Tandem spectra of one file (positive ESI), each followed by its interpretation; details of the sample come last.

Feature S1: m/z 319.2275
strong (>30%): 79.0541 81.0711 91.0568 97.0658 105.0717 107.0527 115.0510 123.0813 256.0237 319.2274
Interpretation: Fragment formulas: 105.0717 C8H9+, 97.0658 C6H9O+, 81.0711 C6H9+. The ion is C20H31O3+. Retention 3.8 min.

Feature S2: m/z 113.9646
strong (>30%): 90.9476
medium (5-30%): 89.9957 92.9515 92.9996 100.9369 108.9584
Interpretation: Reads as iron adduct ion (FeC2H4NO+). (p = 0.96). Retention 3.9 min.

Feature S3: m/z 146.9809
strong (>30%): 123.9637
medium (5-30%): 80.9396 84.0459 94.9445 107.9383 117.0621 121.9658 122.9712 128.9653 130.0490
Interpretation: Reads as inorganic or metal-containing ion. This scan alone may not settle the call. (p = 0.70). Retention 3.9 min.

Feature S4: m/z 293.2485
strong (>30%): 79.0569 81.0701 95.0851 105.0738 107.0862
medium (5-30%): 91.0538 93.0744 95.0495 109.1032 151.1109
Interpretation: Ion C19H33O2+, likely [M+H]+ of C19H32O2; structure open. This scan alone may not settle the call. (p = 0.72). Retention 4.0 min.

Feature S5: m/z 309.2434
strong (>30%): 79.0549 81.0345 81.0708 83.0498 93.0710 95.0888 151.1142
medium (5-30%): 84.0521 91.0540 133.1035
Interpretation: Fragments: 151.1142 C10H15O+, 93.0710 C7H9+, 83.0498 C5H7O+, 81.0708 C6H9+, 81.0345 C5H5O+, 79.0549 C6H7+. The ion is C19H33O3+. Retention 4.0 min.

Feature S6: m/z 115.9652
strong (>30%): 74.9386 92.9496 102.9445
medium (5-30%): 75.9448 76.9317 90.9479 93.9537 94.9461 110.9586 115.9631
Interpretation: Reads as inorganic or metal-containing ion. (p = 0.80). Retention 4.1 min.

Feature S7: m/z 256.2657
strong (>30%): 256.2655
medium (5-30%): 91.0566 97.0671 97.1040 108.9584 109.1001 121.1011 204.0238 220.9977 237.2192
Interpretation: Best ion formula, uncertain: C16H34NO+. This scan alone may not settle the call. Retention 4.1 min.

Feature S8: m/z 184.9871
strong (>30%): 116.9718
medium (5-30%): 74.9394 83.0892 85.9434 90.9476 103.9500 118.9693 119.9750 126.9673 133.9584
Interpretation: Reads as inorganic or metal-containing ion. This scan alone may not settle the call. (p = 0.77). Retention 4.1 min.

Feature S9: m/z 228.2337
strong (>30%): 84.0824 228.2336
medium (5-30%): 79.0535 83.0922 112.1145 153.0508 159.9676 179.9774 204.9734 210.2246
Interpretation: Best ion formula, uncertain: C14H30NO+. Retention 4.1 min.

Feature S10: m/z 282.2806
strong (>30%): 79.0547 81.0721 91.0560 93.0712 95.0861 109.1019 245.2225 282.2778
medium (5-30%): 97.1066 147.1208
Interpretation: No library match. Formula: undetermined. Small ions: 109.1019 C8H13+, 95.0861 C7H11+, 79.0547 C6H7+. Retention 4.2 min.

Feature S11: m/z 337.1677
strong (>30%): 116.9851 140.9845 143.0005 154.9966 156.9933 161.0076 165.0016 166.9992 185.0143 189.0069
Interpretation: Reads as metal adduct ion. This scan alone may not settle the call. (p = 0.59). Retention 4.2 min.

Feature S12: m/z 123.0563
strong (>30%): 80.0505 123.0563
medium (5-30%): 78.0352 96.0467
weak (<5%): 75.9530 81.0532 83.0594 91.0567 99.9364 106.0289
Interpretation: Fragments: 80.0505 C5H6N+, 78.0352 C5H4N+. [M+H]+ of C6H6N2O, probably Nicotinamide, NC(=O)c1cccnc1. Class: Pyridines and derivatives. (p = 0.90). Retention 4.2 min.
Possible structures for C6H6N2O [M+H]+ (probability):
  Nicotinamide, NC(=O)c1cccnc1, p=0.90
  something else, p=0.10

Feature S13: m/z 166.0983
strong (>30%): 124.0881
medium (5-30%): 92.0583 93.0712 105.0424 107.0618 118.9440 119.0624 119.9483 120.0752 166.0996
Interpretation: Ion C8H12N3O+, likely [M+H]+ of C8H11N3O; structure open. This scan alone may not settle the call. (p = 0.83). Retention 4.3 min.
Possible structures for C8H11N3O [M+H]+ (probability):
  N-(4,6-dimethylpyrimidin-2-yl)acetamide, CC(=O)Nc1nc(C)cc(C)n1, p=0.15
  something else, p=0.85

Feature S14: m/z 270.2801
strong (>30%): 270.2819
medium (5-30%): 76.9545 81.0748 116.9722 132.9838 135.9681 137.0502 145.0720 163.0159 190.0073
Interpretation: Best ion formula, uncertain: C17H36NO+. Retention 4.3 min.

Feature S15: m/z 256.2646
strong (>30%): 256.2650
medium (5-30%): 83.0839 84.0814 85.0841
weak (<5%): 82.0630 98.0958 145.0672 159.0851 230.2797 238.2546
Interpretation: Assigned ions: 238.2546 C16H32N+, 84.0814 C5H10N+. Ion C16H34NO+, likely [M+H]+ of C16H33NO; structure open. Retention 4.4 min.

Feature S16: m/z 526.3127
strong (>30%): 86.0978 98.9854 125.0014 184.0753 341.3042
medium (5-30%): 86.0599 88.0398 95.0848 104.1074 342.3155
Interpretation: Peaks explained: 184.0753 C5H15NO4P+, 125.0014 C2H6O4P+. Probably LPS 18:0, C24H48NO9P, as [M+H]+. (p = 0.83). Retention 4.5 min.

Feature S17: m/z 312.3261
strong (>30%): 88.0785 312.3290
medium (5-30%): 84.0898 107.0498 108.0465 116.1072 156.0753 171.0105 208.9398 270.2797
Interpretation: Best ion formula, uncertain: C20H42NO+. This scan alone may not settle the call. Retention 4.5 min.

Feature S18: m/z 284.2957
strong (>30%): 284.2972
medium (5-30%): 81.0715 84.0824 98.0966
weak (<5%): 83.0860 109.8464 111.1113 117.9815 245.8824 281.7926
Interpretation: Main product ions: 98.0966 C6H12N+, 84.0824 C5H10N+, 83.0860 C6H11+, 81.0715 C6H9+. Ion C18H38NO+, likely [M+H]+ of C18H37NO; structure open. Retention 4.6 min.

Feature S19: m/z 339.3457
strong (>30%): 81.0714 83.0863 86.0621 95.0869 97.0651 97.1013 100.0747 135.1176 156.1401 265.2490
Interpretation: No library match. Formula: undetermined. Small ions: 135.1176 C10H15+, 97.1013 C7H13+, 95.0869 C7H11+, 83.0863 C6H11+, 81.0714 C6H9+. Retention 4.7 min.

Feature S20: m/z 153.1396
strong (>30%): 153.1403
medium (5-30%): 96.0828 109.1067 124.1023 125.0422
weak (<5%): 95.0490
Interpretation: Best ion formula, uncertain: C9H17N2+. This scan alone may not settle the call. Retention 4.7 min.

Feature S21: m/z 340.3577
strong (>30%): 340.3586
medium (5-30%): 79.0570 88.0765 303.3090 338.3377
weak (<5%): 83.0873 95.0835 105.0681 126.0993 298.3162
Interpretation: Assigned ions: 88.0765 C4H10NO+, 83.0873 C6H11+. Best ion formula, uncertain: C22H46NO+. Retention 4.8 min.

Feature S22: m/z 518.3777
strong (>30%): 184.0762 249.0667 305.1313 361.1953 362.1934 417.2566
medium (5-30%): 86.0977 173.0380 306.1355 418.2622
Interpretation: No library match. Formula: undetermined. Small ions: 86.0977 C5H12N+. Retention 4.8 min.

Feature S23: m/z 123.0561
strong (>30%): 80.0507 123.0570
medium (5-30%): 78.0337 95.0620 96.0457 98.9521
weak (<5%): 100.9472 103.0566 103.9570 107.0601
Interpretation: [M+H]+ of C6H6N2O, probably Nicotinamide, NC(=O)c1cccnc1. Class: Pyridines and derivatives. (p = 0.87). Retention 4.8 min.
Possible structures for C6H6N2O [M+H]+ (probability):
  Nicotinamide, NC(=O)c1cccnc1, p=0.87
  something else, p=0.13

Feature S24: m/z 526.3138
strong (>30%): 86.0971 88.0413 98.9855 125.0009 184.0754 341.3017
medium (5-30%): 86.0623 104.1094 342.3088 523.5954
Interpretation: Fragment formulas: 184.0754 C5H15NO4P+, 86.0971 C5H12N+. Probably LPS 18:0, C24H48NO9P, as [M+H]+. (p = 0.80). Retention 4.9 min.

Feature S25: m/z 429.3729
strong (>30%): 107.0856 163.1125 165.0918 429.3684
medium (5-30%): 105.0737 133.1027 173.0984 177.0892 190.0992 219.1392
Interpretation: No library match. Candidate ion formulas, none certain: C29H49O2+ (score 0.72, explains 65%). Small ions: 133.1027 C10H13+. Retention 5.1 min.

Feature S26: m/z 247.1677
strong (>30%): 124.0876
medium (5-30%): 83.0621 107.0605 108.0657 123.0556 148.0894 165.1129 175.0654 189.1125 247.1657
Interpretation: Best ion formula, uncertain: C12H19N6+. This scan alone may not settle the call. (p = 0.81). Retention 5.2 min.

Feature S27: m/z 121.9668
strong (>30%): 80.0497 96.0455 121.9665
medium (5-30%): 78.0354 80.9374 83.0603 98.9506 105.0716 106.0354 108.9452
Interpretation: Reads as inorganic or metal-containing ion. This scan alone may not settle the call. (p = 0.68). Retention 5.4 min.

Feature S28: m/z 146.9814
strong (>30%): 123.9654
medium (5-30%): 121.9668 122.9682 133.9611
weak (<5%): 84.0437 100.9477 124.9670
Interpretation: Reads as inorganic or metal-containing ion. (p = 0.80). Retention 5.5 min.

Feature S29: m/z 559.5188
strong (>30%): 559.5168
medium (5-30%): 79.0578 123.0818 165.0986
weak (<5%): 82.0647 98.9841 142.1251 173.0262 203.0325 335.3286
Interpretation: The ion is C34H68N2NaO2+. Another ion of the same compound would help confirm this. Retention 5.6 min.

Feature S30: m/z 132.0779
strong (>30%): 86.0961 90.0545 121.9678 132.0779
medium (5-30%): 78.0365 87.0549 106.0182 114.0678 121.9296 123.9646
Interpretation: Best ion formula, uncertain: C4H10N3O2+. This scan alone may not settle the call. Some main peaks are unassigned, so the spectrum may be mixed. Retention 5.6 min.

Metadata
Source: Mus musculus
Acquired on: maXis
Health: chronic Trypanosoma cruzi infection (Chagas disease)
Material: heart tissue
Study: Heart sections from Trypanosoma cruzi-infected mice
